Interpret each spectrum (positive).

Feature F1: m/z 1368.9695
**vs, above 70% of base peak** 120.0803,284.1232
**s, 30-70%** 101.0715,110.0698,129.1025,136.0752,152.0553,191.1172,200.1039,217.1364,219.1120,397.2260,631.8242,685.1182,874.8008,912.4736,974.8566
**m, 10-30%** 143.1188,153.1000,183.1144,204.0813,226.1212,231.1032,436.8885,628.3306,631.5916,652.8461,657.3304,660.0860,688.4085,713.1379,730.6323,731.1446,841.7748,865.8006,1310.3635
Low-mass fragments fit 143.1188 C7H15N2O+, 120.0803 C8H10N+, 101.0715 C4H9N2O+. Often a marker: 120.0803 (phenylalanine immonium); isomers are possible. RT = 412 s

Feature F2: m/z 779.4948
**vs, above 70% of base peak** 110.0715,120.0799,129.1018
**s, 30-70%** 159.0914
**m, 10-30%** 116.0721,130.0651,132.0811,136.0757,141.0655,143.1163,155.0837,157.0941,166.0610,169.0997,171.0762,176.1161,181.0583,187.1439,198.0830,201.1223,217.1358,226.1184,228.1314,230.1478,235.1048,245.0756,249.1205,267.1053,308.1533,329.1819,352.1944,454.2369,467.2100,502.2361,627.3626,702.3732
Low-mass fragments fit 132.0811 C9H10N+, 130.0651 C9H8N+. Often a marker: 130.0651 (indole methylene); isomers are possible. RT = 413 s

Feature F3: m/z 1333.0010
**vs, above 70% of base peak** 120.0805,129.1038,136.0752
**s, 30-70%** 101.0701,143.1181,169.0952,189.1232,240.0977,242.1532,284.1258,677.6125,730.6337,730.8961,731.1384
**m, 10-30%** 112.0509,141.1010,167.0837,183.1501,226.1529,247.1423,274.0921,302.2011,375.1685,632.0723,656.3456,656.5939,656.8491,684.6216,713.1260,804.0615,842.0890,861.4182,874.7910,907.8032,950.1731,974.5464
Low-mass fragments fit 120.0805 C8H10N+, 101.0701 C4H9N2O+. Often a marker: 120.0805 (phenylalanine immonium); isomers are possible. RT = 415 s

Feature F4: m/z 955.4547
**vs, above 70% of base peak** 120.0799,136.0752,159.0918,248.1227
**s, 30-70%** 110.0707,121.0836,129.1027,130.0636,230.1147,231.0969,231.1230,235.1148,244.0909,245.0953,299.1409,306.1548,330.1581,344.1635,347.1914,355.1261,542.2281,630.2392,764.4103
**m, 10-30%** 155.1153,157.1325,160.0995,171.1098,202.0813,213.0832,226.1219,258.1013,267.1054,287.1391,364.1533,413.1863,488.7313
Low-mass fragments fit 129.1027 C6H13N2O+. RT = 417 s

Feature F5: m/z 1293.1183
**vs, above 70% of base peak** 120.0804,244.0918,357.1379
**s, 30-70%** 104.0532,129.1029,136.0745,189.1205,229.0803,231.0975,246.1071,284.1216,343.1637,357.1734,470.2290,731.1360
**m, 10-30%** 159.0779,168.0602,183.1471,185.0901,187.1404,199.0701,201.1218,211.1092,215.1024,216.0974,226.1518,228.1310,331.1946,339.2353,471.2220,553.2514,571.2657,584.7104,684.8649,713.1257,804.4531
Low-mass fragments fit 129.1029 C6H13N2O+, 120.0804 C8H10N+. Often a marker: 120.0804 (phenylalanine immonium); isomers are possible. RT = 420 s

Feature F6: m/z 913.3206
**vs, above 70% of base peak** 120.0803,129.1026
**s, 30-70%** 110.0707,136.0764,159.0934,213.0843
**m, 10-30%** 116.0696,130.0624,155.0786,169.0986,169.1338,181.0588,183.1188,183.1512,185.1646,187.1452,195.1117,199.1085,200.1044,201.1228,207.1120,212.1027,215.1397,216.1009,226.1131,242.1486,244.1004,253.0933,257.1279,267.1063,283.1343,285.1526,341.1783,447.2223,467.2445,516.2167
Low-mass fragments fit 136.0764 C8H10NO+, 120.0803 C8H10N+, 116.0696 C5H10NO2+. Often a marker: 136.0764 (tyrosine immonium), 120.0803 (phenylalanine immonium); isomers are possible. RT = 420 s

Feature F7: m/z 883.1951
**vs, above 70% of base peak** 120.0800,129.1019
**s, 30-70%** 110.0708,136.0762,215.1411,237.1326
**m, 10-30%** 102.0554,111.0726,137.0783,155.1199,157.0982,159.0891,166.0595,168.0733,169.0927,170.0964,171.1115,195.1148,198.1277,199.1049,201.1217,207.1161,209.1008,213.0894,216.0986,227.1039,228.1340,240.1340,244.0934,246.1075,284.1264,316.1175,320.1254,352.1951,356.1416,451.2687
Low-mass fragments fit 170.0964 C12H12N+, 136.0762 C8H10NO+, 102.0554 C4H8NO2+. Often a marker: 136.0762 (tyrosine immonium); isomers are possible. RT = 420 s

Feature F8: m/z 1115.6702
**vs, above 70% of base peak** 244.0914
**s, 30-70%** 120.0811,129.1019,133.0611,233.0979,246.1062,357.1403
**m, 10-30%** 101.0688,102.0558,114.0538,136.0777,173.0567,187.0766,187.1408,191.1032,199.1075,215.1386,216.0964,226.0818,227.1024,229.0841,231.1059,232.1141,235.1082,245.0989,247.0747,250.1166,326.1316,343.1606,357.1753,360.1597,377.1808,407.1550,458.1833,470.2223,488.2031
Low-mass fragments fit 120.0811 C8H10N+, 102.0558 C4H8NO2+. Often a marker: 120.0811 (phenylalanine immonium); isomers are possible. RT = 422 s

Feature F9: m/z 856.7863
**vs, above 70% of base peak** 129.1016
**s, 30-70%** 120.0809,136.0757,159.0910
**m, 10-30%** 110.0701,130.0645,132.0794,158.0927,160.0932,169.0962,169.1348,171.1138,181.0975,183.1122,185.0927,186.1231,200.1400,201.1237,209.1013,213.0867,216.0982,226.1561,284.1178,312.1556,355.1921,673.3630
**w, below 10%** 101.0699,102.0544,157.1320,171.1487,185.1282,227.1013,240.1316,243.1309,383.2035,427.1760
Low-mass fragments fit 159.0910 C10H11N2+, 130.0645 C9H8N+, 120.0809 C8H10N+, 102.0544 C4H8NO2+, 101.0699 C4H9N2O+. Often a marker: 159.0910 (tryptophan immonium), 130.0645 (indole methylene), 120.0809 (phenylalanine immonium); isomers are possible. RT = 425 s

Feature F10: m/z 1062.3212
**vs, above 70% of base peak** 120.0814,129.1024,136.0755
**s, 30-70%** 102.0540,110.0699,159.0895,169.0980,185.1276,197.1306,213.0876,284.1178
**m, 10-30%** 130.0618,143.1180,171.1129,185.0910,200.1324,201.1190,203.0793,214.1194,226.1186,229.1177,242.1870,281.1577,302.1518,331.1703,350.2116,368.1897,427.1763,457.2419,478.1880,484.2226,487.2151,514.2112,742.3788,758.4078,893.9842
Low-mass fragments fit 120.0814 C8H10N+, 102.0540 C4H8NO2+. Often a marker: 120.0814 (phenylalanine immonium); isomers are possible. RT = 425 s

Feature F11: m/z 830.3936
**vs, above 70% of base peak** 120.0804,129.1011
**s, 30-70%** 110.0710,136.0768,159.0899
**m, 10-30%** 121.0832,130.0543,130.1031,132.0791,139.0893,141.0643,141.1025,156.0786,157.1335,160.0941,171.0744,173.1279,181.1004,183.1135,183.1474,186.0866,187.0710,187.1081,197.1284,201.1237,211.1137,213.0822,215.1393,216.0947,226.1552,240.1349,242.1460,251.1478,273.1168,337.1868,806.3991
Low-mass fragments fit 120.0804 C8H10N+. Often a marker: 120.0804 (phenylalanine immonium); isomers are possible. RT = 430 s

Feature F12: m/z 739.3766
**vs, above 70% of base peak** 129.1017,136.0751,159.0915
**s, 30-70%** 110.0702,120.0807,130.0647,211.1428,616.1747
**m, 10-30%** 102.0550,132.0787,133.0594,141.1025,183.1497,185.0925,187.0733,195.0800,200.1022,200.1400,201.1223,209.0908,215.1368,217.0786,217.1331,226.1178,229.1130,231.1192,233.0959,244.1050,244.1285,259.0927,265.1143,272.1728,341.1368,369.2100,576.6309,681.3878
Low-mass fragments fit 130.0647 C9H8N+, 120.0807 C8H10N+, 102.0550 C4H8NO2+. Often a marker: 130.0647 (indole methylene), 120.0807 (phenylalanine immonium); isomers are possible. RT = 440 s

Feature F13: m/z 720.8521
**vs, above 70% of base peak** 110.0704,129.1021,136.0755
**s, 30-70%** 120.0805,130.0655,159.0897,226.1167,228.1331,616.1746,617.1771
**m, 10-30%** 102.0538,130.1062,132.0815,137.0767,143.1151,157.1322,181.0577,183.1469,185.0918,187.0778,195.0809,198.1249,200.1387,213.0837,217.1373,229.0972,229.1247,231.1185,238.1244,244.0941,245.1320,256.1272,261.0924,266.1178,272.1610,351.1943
Low-mass fragments fit 132.0815 C9H10N+, 130.0655 C9H8N+, 120.0805 C8H10N+, 102.0538 C4H8NO2+. Often a marker: 130.0655 (indole methylene), 120.0805 (phenylalanine immonium); isomers are possible. RT = 441 s

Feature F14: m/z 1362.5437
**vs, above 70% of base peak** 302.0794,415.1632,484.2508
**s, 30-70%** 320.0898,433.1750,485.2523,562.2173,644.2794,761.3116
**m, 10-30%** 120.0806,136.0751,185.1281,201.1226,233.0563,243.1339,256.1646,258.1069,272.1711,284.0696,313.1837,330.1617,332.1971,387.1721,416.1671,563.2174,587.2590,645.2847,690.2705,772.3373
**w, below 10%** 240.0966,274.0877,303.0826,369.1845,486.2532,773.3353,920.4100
Low-mass fragments fit 120.0806 C8H10N+. Often a marker: 120.0806 (phenylalanine immonium); isomers are possible. RT = 453 s

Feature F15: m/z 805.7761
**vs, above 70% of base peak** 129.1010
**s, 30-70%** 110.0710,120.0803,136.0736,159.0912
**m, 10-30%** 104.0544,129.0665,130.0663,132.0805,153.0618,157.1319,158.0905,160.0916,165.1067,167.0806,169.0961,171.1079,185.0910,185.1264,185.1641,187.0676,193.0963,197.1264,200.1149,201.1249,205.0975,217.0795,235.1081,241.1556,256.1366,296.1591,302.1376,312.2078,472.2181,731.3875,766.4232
Low-mass fragments fit 132.0805 C9H10N+, 120.0803 C8H10N+. Often a marker: 120.0803 (phenylalanine immonium); isomers are possible. RT = 459 s

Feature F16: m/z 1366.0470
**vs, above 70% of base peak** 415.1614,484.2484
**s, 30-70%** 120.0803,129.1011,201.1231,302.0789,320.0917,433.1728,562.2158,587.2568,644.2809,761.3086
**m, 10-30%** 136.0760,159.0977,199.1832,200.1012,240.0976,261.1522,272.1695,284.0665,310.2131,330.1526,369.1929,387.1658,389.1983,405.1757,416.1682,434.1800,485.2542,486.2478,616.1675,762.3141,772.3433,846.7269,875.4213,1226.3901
Low-mass fragments fit 136.0760 C8H10NO+, 120.0803 C8H10N+. Often a marker: 136.0760 (tyrosine immonium), 120.0803 (phenylalanine immonium); isomers are possible. RT = 462 s

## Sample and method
Sample origin: Homo sapiens
MS platform: maXis
Method: aqueous extract, maXis
Material: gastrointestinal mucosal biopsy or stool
Title: Human dataset
